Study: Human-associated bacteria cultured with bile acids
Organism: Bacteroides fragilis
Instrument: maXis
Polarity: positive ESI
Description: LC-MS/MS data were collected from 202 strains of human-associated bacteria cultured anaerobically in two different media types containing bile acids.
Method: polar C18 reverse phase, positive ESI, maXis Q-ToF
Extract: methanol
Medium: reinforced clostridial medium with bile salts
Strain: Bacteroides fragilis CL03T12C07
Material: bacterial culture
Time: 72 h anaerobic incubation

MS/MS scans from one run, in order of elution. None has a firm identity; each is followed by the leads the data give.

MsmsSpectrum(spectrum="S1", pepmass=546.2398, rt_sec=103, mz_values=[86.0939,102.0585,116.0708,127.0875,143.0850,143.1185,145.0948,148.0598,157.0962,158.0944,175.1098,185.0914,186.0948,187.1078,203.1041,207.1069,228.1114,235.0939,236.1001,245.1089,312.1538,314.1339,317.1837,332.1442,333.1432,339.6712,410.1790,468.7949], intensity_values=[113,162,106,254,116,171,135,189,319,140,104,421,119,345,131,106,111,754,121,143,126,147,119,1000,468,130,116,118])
Ion formula probably C22H36N5O11+. A better scan would help confirm this. Confidence 0.76.
Peaks:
  332.1442 = C13H22N3O7+
  314.1339 = C13H20N3O6+
  312.1538 = C14H22N3O5+
  245.1089 = C5H17N4O7+
  235.0939 = C8H15N2O6+
  228.1114 = C10H16N2O4+•
  187.1078 = C8H15N2O3+
  185.0914 = C8H13N2O3+
  175.1098 = C10H13N3+•
  148.0598 = C5H10NO4+
  143.1185 = C7H15N2O+
  143.0850 = C11H11+
  127.0875 = C6H11N2O+
  116.0708 = C5H10NO2+

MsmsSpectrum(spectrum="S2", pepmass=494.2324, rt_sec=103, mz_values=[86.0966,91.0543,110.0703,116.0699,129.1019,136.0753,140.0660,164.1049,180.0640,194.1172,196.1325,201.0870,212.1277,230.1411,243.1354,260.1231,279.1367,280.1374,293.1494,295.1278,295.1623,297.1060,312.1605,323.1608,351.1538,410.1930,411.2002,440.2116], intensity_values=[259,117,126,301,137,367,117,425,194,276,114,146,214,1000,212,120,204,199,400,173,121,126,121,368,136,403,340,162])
Ion formula probably C20H36N3O11+. A better scan would help confirm this. Confidence 0.62.
Peaks:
  440.2116 = C18H34NO11+
  411.2002 = C19H29N3O7+•
  410.1930 = C19H28N3O7+
  351.1538 = C17H23N2O6+
  312.1605 = C19H22NO3+
  260.1231 = C10H18N3O5+
  243.1354 = C11H19N2O4+
  230.1411 = C14H18N2O+•
  212.1277 = C11H18NO3+
  201.0870 = C8H13N2O4+
  196.1325 = C11H18NO2+
  194.1172 = C11H16NO2+
  136.0753 = C8H10NO+
  129.1019 = C6H13N2O+
  116.0699 = C5H10NO2+
  91.0543 = C7H7+
  86.0966 = C5H12N+

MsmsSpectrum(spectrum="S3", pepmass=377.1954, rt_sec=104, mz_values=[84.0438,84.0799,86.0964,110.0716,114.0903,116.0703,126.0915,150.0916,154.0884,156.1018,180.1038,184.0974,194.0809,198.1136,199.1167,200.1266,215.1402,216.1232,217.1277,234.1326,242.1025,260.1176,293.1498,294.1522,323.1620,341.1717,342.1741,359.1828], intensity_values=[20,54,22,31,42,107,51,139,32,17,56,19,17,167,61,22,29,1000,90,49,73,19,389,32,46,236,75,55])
By mass alone: 150.0916 C9H12NO+, 116.0703 C5H10NO2+, 84.0799 C5H10N+.

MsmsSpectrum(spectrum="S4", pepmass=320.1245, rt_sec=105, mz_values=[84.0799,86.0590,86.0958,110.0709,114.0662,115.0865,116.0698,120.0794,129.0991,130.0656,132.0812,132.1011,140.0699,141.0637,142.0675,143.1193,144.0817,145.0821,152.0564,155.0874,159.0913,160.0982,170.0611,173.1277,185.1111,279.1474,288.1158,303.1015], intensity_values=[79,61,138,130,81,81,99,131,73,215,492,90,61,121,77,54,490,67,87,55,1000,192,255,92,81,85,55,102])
Likely Tryptophyl-Aspartate, NC(Cc1c[nH]c2ccccc12)C(=O)NC(CC(=O)O)C(=O)O or a close isomer (C15H17N3O5, [M+H]+). Class: Carboxylic acids and derivatives. Confidence 0.72.
Peaks:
  170.0611 = C11H8NO+
  159.0913 = C10H11N2+
  152.0564 = C4H10NO5+
  144.0817 = C10H10N+
  140.0699 = C7H10NO2+
  132.0812 = C9H10N+
  130.0656 = C9H8N+
  116.0698 = C5H10NO2+
  115.0865 = C5H11N2O+
  114.0662 = C4H8N3O+
  110.0709 = C5H8N3+
  86.0958 = C5H12N+
  84.0799 = C5H10N+
Candidates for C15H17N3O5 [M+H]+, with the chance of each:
  Tryptophyl-Aspartate, NC(Cc1c[nH]c2ccccc12)C(=O)NC(CC(=O)O)C(=O)O (72%)
  none of these (28%)

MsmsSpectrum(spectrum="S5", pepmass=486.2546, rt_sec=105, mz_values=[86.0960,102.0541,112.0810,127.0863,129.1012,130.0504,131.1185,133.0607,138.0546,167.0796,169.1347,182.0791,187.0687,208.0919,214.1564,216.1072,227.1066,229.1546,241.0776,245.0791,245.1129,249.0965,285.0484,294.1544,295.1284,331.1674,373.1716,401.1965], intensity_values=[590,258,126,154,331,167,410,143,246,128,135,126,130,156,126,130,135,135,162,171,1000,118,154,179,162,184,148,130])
Ion formula probably C21H36N5O8+. A better scan would help confirm this. Confidence 0.76.
Peaks:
  373.1716 = C15H25N4O7+
  295.1284 = C14H19N2O5+
  294.1544 = C12H24NO7+
  249.0965 = C10H17O7+
  245.1129 = C10H17N2O5+
  245.0791 = C12H11N3O3+•
  241.0776 = C5H13N4O7+
  229.1546 = C11H21N2O3+
  227.1066 = C15H15O2+
  208.0919 = C6H14N3O5+
  138.0546 = C7H8NO2+
  133.0607 = C4H9N2O3+
  131.1185 = C6H15N2O+
  130.0504 = C5H8NO3+
  127.0863 = C6H11N2O+
  102.0541 = C4H8NO2+
  86.0960 = C5H12N+

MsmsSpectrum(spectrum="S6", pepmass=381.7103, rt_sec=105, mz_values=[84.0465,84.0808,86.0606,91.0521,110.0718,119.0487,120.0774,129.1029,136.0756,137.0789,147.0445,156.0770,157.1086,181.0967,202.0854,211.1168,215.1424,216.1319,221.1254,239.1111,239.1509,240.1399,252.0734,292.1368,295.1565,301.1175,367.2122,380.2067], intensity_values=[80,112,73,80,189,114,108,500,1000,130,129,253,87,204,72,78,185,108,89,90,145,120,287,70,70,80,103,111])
By mass alone: 129.1029 C6H13N2O+, 86.0606 C4H8NO+, 84.0808 C5H10N+.

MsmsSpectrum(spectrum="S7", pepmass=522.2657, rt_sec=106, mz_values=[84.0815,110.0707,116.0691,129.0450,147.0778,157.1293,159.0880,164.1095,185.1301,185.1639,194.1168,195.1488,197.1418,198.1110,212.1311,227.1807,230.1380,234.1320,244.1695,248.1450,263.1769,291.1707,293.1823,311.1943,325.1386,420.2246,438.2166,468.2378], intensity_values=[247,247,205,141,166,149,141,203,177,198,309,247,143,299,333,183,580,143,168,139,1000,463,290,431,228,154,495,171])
By mass alone: 129.0450 C8H5N2+, 110.0707 C5H8N3+, 84.0815 C5H10N+. Often a marker: 110.0707 (histidine immonium), 84.0815 (lysine or pipecolate immonium); isomers are possible.

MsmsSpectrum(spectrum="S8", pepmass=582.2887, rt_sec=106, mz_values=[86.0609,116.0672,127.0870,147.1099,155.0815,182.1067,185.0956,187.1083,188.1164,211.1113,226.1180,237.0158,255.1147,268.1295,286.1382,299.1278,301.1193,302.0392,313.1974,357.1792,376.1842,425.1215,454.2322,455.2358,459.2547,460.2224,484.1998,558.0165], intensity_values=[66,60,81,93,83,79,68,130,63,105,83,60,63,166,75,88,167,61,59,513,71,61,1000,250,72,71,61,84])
By mass alone: 127.0870 C6H11N2O+, 86.0609 C4H8NO+.

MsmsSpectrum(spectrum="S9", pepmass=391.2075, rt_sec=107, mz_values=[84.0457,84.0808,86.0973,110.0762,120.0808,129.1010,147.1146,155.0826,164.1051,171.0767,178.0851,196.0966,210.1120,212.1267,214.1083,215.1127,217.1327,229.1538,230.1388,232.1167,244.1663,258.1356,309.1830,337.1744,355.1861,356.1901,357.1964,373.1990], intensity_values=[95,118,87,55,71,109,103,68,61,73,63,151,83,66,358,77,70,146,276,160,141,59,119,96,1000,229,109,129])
Likely formula C17H30N2O8 ([M+H]+, ion C17H31N2O8+). Confidence 0.76.
Peaks:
  373.1990 = C17H29N2O7+
  355.1861 = C17H27N2O6+
  337.1744 = C17H25N2O5+
  232.1167 = C10H18NO5+
  230.1388 = C11H20NO4+
  229.1538 = C11H21N2O3+
  214.1083 = C10H16NO4+
  210.1120 = C11H16NO3+
  196.0966 = C10H14NO3+
  171.0767 = C7H11N2O3+
  120.0808 = C8H10N+
  86.0973 = C5H12N+
  84.0808 = C5H10N+

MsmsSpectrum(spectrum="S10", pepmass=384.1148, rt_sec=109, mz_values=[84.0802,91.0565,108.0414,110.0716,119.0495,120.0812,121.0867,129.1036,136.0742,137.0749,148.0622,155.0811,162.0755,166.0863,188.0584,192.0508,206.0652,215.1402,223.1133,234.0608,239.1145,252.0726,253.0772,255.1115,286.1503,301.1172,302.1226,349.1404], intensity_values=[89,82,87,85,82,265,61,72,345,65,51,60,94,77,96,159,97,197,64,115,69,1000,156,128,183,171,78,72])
Likely S-N6-succinyladenosine, O=C(O)CC(Nc1ncnc2c1ncn2C1OC(CO)C(O)C1O)C(=O)O (C14H17N5O8, [M+H]+). Class: Purine nucleosides. Confidence 0.77.
Peaks:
  252.0726 = C9H10N5O4+ from *n1cnc2c(NC(CC(=O)O)C(=O)O)ncnc21
  239.1145 = C10H15N4O3+
  234.0608 = C8H12NO7+
  206.0652 = C7H12NO6+
  166.0863 = C9H12NO2+
  162.0755 = C6H12NO4+
  155.0811 = C7H11N2O2+
  148.0622 = C6H6N5+
  136.0742 = C6H8N4+•
  120.0812 = C8H10N+
  119.0495 = C8H7O+
  110.0716 = C5H8N3+
  84.0802 = C5H10N+
Candidates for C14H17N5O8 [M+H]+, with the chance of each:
  S-N6-succinyladenosine, O=C(O)CC(Nc1ncnc2c1ncn2C1OC(CO)C(O)C1O)C(=O)O (77%)
  none of these (23%)

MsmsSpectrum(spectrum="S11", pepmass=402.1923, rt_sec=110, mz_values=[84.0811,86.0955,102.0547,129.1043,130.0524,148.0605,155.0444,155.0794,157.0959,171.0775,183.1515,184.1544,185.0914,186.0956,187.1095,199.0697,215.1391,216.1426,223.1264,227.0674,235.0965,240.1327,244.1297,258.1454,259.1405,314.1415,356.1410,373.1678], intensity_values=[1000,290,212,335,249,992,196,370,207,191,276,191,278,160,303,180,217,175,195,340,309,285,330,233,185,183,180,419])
By mass alone: 155.0444 C6H7N2O3+, 102.0547 C4H8NO2+, 86.0955 C5H12N+, 84.0811 C5H10N+. Often a marker: 86.0955 (leucine or isoleucine immonium), 84.0811 (lysine or pipecolate immonium); isomers are possible.

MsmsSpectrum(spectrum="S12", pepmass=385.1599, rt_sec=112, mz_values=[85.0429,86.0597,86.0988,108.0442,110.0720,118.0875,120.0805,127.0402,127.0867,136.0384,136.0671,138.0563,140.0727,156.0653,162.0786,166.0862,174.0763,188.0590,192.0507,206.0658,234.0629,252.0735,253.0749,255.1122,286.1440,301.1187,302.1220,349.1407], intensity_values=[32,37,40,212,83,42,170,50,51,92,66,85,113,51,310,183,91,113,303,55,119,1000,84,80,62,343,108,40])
Likely formula C17H24N2O8 ([M+H]+, ion C17H25N2O8+). Confidence 0.86.
Peaks:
  301.1187 = C16H17N2O4+
  255.1122 = C15H15N2O2+
  252.0735 = C11H12N2O5+•
  234.0629 = C11H10N2O4+•
  206.0658 = C7H12NO6+
  192.0507 = C6H10NO6+
  188.0590 = C10H8N2O2+•
  174.0763 = C7H12NO4+
  166.0862 = C9H12NO2+
  162.0786 = C9H10N2O+•
  156.0653 = C7H10NO3+
  136.0384 = C7H6NO2+
  127.0867 = C6H11N2O+
  120.0805 = C8H10N+
  108.0442 = C6H6NO+
Candidates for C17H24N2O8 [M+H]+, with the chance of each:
  O=C(CNCC(=O)C(O)C(O)C(O)CO)NC(Cc1ccccc1)C(=O)O (in silico) (17%)
  none of these (83%)

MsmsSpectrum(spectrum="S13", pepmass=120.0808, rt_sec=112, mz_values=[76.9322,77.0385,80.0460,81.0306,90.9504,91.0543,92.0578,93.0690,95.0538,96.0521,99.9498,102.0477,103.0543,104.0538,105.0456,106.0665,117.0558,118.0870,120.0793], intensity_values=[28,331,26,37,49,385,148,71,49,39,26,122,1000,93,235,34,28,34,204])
Ion formula C8H10N+; adduct and structure open. A better scan would help confirm this. Confidence 0.98.
Peaks:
  103.0543 = C8H7+
  93.0690 = C7H9+
  91.0543 = C7H7+
  77.0385 = C6H5+

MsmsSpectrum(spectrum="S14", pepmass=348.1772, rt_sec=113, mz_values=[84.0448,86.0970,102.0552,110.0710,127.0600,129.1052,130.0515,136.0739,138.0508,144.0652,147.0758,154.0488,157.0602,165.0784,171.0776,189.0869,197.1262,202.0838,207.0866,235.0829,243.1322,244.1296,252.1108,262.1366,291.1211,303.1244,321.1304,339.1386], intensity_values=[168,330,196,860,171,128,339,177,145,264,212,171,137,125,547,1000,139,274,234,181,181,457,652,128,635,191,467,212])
Ion formula probably C14H26N3O7+. A better scan would help confirm this. Confidence 0.74.
Peaks:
  252.1108 = C12H16N2O4+•
  244.1296 = C10H18N3O4+
  235.0829 = C12H13NO4+•
  207.0866 = C8H15O6+
  189.0869 = C7H13N2O4+
  165.0784 = C9H11NO2+•
  157.0602 = C6H9N2O3+
  147.0758 = C5H11N2O3+
  144.0652 = C6H10NO3+
  110.0710 = C5H8N3+
  102.0552 = C4H8NO2+
  86.0970 = C5H12N+
  84.0448 = C4H6NO+

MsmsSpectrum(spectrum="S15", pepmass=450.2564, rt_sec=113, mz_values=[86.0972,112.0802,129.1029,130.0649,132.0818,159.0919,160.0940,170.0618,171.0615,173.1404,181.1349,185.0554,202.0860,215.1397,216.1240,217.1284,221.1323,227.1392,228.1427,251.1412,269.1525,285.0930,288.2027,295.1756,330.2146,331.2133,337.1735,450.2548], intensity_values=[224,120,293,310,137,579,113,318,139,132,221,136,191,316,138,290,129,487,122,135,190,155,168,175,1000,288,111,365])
Neutral losses: C6H10O5 to 288.2027. By mass alone: 159.0919 C10H11N2+, 132.0818 C9H10N+, 130.0649 C9H8N+, 129.1029 C6H13N2O+, 86.0972 C5H12N+. Often a marker: 159.0919 (tryptophan immonium), 130.0649 (indole methylene), 86.0972 (leucine or isoleucine immonium); isomers are possible.

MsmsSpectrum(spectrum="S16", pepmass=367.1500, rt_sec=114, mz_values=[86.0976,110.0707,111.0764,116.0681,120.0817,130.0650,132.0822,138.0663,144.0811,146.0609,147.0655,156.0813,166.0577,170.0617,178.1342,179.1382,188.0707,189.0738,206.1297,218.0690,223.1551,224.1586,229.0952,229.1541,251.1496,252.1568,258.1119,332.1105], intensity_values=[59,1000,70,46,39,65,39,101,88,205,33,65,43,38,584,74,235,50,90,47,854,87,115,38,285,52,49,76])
Ion formula C17H23N2O7+; adduct and structure open. A better scan would help confirm this.

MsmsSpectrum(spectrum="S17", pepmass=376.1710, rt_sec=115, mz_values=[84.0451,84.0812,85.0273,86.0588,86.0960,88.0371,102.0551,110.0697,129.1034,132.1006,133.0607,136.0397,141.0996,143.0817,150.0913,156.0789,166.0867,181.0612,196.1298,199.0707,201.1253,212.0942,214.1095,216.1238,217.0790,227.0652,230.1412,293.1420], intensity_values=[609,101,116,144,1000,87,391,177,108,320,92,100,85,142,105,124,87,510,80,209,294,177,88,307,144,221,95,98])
Ion formula probably C15H26N3O8+. Confidence 0.56.
Peaks:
  227.0652 = C9H11N2O5+
  216.1238 = C10H18NO4+
  212.0942 = C13H12N2O+•
  201.1253 = C12H15N3+•
  199.0707 = C8H11N2O4+
  196.1298 = C6H18N3O4+
  181.0612 = C8H9N2O3+
  166.0867 = C9H12NO2+
  150.0913 = C9H12NO+
  143.0817 = C6H11N2O2+
  136.0397 = C7H6NO2+
  133.0607 = C4H9N2O3+
  102.0551 = C4H8NO2+
  86.0960 = C5H12N+
  84.0812 = C5H10N+
  84.0451 = C4H6NO+
Candidates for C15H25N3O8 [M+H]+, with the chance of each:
  Glu-Asp-Leu, CC(C)CC(NC(=O)C(CC(=O)O)NC(=O)C(N)CCC(=O)O)C(=O)O (14%)
  Glu-Asp-Ile, CCC(C)C(NC(=O)C(CC(=O)O)NC(=O)C(N)CCC(=O)O)C(=O)O (11%)
  Asp-Glu-Ile, CCC(C)C(NC(=O)C(CCC(=O)O)NC(=O)C(N)CC(=O)O)C(=O)O (6%)
  Asp-Glu-Leu, CC(C)CC(NC(=O)C(CCC(=O)O)NC(=O)C(N)CC(=O)O)C(=O)O (6%)
  none of these (63%)

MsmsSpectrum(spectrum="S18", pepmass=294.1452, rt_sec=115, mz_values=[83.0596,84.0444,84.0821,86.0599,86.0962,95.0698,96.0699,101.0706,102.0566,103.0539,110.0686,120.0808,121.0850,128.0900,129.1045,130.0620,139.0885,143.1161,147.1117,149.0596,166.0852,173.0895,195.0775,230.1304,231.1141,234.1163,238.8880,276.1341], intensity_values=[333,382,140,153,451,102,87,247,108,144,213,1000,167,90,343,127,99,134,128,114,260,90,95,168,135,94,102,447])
Likely formula C14H19N3O4 ([M+H]+, ion C14H20N3O4+). Class: Carboxylic acids and derivatives. Confidence 0.80.
Peaks:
  276.1341 = C14H18N3O3+
  231.1141 = C13H15N2O2+
  195.0775 = C9H11N2O3+
  149.0596 = C9H9O2+
  130.0620 = C4H8N3O2+
  120.0808 = C8H10N+
  103.0539 = C8H7+
  101.0706 = C4H9N2O+
  86.0962 = C5H12N+
  86.0599 = C4H8NO+
  84.0444 = C4H6NO+
  83.0596 = C4H7N2+
Candidates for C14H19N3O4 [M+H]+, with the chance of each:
  Gln-Phe, NC(=O)CCC(N)C(=O)NC(Cc1ccccc1)C(=O)O (14%)
  NC(=O)C(Cc1ccccc1)NC(=O)CCC(N)C(=O)O (4%)
  CC(=O)NCC(N)C(=O)NC(Cc1ccccc1)C(=O)O (in silico) (3%)
  none of these (79%)

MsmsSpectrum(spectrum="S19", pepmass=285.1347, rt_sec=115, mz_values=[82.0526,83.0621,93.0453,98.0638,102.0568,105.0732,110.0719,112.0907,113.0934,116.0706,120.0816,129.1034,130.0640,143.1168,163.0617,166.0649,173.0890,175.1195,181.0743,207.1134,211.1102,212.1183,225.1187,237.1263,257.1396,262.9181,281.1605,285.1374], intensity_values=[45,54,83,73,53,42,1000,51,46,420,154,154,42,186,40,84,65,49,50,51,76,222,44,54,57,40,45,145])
Tentatively CYCLO(-HIS-PHE), O=C1NC(Cc2cnc[nH]2)C(=O)NC1Cc1ccccc1 or a related isomer (C15H16N4O2, [M+H]+). Class: Carboxylic acids and derivatives. Confidence 0.58.
Peaks:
  285.1374 = C15H17N4O2+ precursor
  257.1396 = C14H17N4O+
  212.1183 = C13H14N3+
  207.1134 = C11H15N2O2+
  166.0649 = C12H8N+
  163.0617 = C7H7N4O+
  120.0816 = C8H10N+
  116.0706 = C5H10NO2+
  110.0719 = C5H8N3+
  93.0453 = C5H5N2+
Candidates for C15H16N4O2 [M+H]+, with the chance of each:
  CYCLO(-HIS-PHE), O=C1NC(Cc2cnc[nH]2)C(=O)NC1Cc1ccccc1 (58%)
  none of these (42%)
